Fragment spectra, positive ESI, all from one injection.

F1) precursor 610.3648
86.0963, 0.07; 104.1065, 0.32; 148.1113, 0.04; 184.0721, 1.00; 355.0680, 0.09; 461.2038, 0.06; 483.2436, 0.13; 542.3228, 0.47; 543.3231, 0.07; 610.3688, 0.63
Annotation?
By mass alone: 104.1065 C5H14NO+, 86.0963 C5H12N+. Often a marker: 104.1065 (choline); isomers are possible. Observed at 11.3 min.

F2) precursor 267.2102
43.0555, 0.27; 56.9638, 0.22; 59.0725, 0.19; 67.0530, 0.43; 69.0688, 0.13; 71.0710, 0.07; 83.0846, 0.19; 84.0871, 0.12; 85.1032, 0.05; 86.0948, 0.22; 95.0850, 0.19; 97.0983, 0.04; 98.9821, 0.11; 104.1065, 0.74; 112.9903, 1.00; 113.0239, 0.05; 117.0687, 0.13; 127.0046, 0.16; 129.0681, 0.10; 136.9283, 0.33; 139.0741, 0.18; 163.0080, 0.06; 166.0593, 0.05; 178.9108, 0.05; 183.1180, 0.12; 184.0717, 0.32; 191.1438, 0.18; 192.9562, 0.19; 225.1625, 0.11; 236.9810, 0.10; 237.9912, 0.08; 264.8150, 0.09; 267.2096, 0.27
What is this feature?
Neutral losses: C3H6 to 225.1625. By mass alone: 104.1065 C5H14NO+, 95.0850 C7H11+, 83.0846 C6H11+, 69.0688 C5H9+. Often a marker: 104.1065 (choline); isomers are possible. Observed at 11.4 min.

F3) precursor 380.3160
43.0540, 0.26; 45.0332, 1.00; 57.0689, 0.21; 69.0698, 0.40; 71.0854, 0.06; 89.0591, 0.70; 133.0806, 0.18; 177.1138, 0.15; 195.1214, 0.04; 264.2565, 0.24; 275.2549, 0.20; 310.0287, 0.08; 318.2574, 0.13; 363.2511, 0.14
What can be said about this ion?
Best ion formula, uncertain: C23H42NO3+. (p = 0.68). Observed at 11.4 min.
Peaks:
71.0854 C5H11+
69.0698 C5H9+
57.0689 C4H9+
45.0332 C2H5O+
43.0540 C3H7+

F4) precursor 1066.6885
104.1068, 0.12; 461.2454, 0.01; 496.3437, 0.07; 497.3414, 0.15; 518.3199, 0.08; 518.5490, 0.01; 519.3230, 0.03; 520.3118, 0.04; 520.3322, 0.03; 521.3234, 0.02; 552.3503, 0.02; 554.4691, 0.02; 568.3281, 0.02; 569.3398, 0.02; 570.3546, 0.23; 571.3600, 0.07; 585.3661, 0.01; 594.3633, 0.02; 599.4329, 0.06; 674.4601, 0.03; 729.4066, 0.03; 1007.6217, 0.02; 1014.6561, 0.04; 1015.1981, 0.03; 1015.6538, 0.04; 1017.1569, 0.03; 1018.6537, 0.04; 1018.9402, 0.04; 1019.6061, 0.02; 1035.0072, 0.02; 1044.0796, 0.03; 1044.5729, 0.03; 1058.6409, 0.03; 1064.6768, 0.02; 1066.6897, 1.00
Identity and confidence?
Best ion formula, uncertain: C52H104N2NaO14P2+. What was isolated is the M+1 isotope of that ion. Observed at 11.4 min.

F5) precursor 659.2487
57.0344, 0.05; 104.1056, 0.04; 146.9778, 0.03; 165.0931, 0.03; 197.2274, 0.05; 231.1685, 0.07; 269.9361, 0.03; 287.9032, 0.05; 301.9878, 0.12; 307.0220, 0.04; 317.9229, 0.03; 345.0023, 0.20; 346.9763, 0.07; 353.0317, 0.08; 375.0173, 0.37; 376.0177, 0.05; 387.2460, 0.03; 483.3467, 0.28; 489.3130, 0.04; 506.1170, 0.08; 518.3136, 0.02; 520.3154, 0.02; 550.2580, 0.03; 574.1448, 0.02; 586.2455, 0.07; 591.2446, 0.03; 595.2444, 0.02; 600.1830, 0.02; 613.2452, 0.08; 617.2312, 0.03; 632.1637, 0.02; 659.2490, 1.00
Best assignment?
Neutral losses: CH2O2 to 613.2452. By mass alone: 57.0344 C3H5O+. Observed at 11.4 min.

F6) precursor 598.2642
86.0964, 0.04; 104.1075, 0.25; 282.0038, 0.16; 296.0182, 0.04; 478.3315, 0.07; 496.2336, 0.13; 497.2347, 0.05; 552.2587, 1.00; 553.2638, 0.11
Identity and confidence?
Neutral losses: CH2O2 to 552.2587. Formula candidates: C32H40NO10+ (score 0.53, explains 87%). The first would be C32H39NO10 as [M+H]+. Under C32H40NO10+: fragments: 552.2587 C31H38NO8+, 496.2336 C28H34NO7+, 104.1075 C5H14NO+, 86.0964 C5H12N+. Observed at 11.4 min.

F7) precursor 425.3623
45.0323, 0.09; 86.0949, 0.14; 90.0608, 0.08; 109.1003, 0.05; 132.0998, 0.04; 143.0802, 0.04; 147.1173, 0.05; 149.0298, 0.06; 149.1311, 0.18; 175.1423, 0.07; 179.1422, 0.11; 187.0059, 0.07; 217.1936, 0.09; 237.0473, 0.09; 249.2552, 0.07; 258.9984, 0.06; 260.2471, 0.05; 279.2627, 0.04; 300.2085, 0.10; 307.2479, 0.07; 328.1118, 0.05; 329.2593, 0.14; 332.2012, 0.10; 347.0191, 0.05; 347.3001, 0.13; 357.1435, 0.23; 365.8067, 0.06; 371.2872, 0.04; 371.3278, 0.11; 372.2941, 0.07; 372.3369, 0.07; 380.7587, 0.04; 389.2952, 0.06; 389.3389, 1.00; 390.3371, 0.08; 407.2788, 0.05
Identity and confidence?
Neutral losses: 2 H2O to 389.3389, 3 H2O to 371.3278. By mass alone: 147.1173 C11H15+, 45.0323 C2H5O+. Observed at 11.4 min.

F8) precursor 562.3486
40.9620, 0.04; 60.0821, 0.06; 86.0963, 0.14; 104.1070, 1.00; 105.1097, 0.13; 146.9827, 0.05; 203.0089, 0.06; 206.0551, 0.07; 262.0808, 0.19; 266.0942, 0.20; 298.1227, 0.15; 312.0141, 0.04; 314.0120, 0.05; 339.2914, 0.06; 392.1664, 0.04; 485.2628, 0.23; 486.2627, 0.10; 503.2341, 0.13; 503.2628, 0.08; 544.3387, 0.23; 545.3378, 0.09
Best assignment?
Best ion formula, uncertain: C26H54NNaO8P+. (p = 0.62). Observed at 11.5 min.
Peaks:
544.3387 C26H52NNaO7P+ (H2O lost)
262.0808 C8H18NNaO5P+
206.0551 C5H14NNaO4P+
146.9827 C2H5NaO4P+
104.1070 C5H14NO+
86.0963 C5H12N+

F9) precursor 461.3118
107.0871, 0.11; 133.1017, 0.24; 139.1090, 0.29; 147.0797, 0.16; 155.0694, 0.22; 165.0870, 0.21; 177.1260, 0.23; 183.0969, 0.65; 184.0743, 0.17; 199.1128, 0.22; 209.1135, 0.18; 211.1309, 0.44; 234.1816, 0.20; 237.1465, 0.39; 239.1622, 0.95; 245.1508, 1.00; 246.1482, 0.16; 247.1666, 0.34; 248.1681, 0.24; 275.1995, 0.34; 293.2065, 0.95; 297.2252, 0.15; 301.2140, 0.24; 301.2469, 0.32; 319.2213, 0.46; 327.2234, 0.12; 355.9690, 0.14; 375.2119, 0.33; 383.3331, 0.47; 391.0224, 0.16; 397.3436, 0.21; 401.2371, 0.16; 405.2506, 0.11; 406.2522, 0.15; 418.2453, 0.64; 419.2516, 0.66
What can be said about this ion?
Neutral losses: C4H8 to 405.2506. By mass alone: 133.1017 C10H13+. Observed at 11.5 min.

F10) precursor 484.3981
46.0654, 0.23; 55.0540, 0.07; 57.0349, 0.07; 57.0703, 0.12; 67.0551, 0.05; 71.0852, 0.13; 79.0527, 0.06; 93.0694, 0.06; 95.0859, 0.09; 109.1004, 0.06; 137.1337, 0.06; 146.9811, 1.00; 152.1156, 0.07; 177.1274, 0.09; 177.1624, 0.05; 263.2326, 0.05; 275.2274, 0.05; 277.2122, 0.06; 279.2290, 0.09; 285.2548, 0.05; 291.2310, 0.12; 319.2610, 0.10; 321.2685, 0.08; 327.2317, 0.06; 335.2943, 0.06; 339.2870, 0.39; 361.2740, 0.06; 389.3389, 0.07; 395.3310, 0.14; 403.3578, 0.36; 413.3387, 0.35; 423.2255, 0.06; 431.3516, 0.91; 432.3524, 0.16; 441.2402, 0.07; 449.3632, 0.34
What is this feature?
Best ion formula, uncertain: C28H54NO5+. (p = 0.54). Observed at 11.5 min.
Peaks:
449.3632 C28H49O4+ (H2O + NH3 lost)
431.3516 C28H47O3+ (2 H2O + NH3 lost)
413.3387 C28H45O2+ (H9NO3 lost)
403.3578 C27H47O2+ (CH7NO3 lost)
395.3310 C28H43O+ (H11NO4 lost)
389.3389 C26H45O2+ (C2H9NO3 lost)
339.2870 C21H39O3+
335.2943 C22H39O2+
177.1624 C13H21+
177.1274 C12H17O+
109.1004 C8H13+
95.0859 C7H11+
93.0694 C7H9+
71.0852 C5H11+
67.0551 C5H7+
57.0703 C4H9+
55.0540 C4H7+
46.0654 C2H8N+

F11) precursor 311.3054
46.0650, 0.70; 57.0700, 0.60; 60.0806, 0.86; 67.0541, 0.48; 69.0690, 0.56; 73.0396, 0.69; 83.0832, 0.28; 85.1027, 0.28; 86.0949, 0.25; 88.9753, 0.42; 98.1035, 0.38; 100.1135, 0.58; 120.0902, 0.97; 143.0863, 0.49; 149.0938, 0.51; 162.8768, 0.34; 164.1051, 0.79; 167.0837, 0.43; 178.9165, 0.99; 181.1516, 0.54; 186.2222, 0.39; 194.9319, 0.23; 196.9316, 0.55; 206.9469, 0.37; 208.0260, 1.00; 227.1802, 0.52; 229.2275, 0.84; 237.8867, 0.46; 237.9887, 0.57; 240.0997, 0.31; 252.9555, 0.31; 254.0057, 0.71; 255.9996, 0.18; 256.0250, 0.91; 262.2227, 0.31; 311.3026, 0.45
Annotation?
By mass alone: 73.0396 C2H5N2O+, 69.0690 C5H9+, 67.0541 C5H7+, 60.0806 C3H10N+, 57.0700 C4H9+, 46.0650 C2H8N+. Observed at 11.5 min.

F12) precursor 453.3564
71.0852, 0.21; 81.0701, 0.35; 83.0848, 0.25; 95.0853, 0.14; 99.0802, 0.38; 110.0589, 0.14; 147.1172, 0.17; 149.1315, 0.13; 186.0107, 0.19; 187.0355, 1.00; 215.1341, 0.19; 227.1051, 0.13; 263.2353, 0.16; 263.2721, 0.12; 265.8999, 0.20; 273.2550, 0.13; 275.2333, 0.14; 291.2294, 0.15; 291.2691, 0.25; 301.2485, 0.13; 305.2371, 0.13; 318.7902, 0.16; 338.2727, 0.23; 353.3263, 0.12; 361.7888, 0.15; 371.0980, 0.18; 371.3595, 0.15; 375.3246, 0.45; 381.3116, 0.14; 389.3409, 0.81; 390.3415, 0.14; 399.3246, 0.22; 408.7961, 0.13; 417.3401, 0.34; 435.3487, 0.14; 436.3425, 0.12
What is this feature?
Best ion formula, uncertain: C27H49O5+. Observed at 11.5 min.

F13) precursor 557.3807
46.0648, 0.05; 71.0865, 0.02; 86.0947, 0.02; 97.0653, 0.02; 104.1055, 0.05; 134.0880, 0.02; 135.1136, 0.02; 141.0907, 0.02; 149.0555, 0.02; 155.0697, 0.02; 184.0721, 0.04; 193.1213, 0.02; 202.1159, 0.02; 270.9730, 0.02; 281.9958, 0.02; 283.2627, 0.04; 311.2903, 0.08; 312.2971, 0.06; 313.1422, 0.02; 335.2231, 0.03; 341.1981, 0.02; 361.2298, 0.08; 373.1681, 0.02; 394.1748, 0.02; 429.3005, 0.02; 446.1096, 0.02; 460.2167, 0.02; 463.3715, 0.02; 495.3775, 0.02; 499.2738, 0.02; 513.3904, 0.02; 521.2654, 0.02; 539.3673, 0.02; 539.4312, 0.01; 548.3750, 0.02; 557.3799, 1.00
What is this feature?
Neutral losses: H2O to 539.3673, CO2 to 513.3904. By mass alone: 97.0653 C6H9O+, 71.0865 C5H11+, 46.0648 C2H8N+. Observed at 11.6 min.

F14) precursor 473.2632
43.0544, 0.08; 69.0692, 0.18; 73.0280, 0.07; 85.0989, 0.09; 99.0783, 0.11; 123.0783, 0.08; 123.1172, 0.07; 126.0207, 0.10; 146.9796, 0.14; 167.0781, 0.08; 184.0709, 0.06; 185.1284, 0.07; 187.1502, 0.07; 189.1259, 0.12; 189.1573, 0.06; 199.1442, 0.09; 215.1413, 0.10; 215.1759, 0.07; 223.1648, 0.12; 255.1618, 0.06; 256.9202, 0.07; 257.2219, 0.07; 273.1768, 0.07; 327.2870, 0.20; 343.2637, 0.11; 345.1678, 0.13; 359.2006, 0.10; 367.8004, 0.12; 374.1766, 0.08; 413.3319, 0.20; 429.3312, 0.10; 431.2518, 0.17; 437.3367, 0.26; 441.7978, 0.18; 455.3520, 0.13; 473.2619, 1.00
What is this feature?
Neutral losses: C2H2O to 431.2518. By mass alone: 123.1172 C9H15+, 73.0280 C3H5O2+, 69.0692 C5H9+, 43.0544 C3H7+. Observed at 11.6 min.

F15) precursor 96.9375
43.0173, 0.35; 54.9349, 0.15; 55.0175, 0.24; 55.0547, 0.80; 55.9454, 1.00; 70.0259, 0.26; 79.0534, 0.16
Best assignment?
No annotation. Observed at 11.6 min.

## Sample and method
Sample origin: Homo sapiens
Acquired on: 6545 Q-TOF LC/MS
Run details: dose: 5 uL injection; method: reversed-phase LC
Title: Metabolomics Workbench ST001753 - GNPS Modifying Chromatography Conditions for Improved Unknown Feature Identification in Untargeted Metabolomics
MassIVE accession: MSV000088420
